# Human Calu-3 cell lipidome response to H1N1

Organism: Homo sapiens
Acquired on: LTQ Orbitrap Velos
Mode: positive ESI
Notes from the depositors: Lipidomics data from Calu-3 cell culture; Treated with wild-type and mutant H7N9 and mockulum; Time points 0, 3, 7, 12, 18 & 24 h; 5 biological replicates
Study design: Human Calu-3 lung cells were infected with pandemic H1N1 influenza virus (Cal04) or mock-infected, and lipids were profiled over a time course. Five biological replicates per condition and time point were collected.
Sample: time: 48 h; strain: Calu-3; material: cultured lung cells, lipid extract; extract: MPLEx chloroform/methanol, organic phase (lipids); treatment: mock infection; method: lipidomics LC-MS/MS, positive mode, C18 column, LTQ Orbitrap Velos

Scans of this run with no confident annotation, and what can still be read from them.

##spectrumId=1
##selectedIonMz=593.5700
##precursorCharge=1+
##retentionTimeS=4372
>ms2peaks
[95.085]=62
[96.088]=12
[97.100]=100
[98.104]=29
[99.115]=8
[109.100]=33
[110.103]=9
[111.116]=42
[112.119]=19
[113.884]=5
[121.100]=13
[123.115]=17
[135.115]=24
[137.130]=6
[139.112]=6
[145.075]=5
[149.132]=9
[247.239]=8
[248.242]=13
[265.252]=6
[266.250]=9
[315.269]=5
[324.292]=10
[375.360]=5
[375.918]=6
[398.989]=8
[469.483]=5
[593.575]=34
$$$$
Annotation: Low-mass fragments fit 149.132 C11H17+, 139.112 C9H15O+, 121.100 C9H13+. No confident formula. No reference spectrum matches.

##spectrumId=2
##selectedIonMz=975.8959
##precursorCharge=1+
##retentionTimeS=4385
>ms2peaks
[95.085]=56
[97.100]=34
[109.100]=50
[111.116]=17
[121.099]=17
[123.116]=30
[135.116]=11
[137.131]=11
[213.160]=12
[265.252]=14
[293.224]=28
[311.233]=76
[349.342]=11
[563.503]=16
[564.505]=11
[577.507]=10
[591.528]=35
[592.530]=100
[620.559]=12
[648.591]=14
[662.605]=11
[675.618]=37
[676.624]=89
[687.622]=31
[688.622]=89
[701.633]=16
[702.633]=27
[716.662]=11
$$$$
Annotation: Low-mass fragments fit 111.116 C8H15+, 95.085 C7H11+. No confident formula. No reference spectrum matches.

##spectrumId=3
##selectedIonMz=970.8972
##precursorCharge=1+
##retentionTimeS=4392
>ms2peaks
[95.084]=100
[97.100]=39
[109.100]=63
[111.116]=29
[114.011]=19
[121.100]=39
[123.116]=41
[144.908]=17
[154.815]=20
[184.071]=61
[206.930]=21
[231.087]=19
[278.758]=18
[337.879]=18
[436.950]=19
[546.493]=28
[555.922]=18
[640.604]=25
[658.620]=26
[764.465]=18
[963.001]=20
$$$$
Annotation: Low-mass fragments fit 123.116 C9H15+, 97.100 C7H13+. No confident formula. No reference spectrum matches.

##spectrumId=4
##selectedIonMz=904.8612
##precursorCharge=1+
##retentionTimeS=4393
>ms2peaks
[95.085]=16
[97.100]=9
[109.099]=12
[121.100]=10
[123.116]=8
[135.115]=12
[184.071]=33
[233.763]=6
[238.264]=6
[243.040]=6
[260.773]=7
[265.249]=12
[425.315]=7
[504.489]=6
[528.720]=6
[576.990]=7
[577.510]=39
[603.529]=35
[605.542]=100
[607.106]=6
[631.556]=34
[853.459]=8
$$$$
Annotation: Low-mass fragments fit 123.116 C9H15+, 95.085 C7H11+. No confident formula. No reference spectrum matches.

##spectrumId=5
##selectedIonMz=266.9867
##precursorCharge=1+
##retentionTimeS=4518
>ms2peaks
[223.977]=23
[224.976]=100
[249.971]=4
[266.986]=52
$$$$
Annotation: Likely inorganic or metal-containing ion.

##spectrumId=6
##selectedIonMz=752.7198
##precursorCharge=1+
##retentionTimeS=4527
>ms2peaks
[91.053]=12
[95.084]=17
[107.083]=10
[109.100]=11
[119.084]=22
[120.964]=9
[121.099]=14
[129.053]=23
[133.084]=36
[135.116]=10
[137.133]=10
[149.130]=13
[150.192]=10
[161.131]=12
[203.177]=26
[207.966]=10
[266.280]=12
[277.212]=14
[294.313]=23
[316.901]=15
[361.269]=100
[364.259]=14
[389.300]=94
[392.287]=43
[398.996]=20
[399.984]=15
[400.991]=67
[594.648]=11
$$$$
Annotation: Low-mass fragments fit 137.133 C10H17+, 135.116 C10H15+. No confident formula. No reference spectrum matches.

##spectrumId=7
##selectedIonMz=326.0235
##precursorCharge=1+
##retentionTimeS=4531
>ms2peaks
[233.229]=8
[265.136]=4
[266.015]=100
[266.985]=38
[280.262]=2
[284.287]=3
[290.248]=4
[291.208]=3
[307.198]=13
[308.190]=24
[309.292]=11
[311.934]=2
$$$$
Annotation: Likely inorganic or metal-containing ion. A better scan would help confirm this.

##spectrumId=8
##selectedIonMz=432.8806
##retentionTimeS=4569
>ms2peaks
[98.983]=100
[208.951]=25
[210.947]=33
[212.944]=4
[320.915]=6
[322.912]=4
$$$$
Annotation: Likely inorganic or metal-containing ion.

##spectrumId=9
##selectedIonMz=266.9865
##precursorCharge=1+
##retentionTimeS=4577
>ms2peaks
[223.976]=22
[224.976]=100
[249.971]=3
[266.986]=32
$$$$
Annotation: Likely inorganic or metal-containing ion.

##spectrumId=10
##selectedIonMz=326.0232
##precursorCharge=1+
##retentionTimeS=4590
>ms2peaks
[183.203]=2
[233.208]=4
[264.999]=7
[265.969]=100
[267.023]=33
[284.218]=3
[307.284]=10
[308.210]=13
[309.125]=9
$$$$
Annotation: Likely inorganic or metal-containing ion. A better scan would help confirm this.

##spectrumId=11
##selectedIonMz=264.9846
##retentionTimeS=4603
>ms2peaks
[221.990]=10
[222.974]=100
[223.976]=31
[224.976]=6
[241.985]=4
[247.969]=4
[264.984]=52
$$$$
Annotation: Likely inorganic or metal-containing ion.

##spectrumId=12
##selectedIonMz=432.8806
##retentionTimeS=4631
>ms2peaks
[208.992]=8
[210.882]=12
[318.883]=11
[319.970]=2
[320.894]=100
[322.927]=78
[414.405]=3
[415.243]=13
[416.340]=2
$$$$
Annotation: Likely inorganic or metal-containing ion. A better scan would help confirm this.

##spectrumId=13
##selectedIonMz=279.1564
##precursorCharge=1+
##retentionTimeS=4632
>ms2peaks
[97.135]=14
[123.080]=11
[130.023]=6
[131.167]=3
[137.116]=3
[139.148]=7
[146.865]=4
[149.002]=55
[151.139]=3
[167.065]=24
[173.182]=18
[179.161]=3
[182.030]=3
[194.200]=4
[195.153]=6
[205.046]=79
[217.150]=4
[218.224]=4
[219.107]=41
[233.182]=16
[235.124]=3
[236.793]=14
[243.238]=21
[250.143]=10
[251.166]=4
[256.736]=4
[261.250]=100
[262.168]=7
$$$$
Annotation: Tentative composition C14H24NaO4+. A better scan would help confirm this. Some main peaks are unassigned, so the spectrum may be mixed.

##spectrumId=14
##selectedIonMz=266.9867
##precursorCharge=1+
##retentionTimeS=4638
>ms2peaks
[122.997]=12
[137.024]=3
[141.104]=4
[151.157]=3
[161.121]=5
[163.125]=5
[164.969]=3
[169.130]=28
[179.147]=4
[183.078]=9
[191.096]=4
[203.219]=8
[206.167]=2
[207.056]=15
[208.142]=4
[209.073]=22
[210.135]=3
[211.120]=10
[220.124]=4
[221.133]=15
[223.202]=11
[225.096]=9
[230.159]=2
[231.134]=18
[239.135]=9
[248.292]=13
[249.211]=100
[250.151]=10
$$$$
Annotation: Likely inorganic or metal-containing ion. A better scan would help confirm this.

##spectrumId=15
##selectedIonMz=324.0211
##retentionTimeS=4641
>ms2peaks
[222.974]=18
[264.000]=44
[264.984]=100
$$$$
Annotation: Losses from the precursor: C2H4O2 to 264.000. Tentative formulas, best first: C18H8ClFNO2+ (score 0.58, explains 100%); C10H14NO7S2+ (score 0.18, explains 100%). If right, neutral C18H7ClFNO2, [M+H]+. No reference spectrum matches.
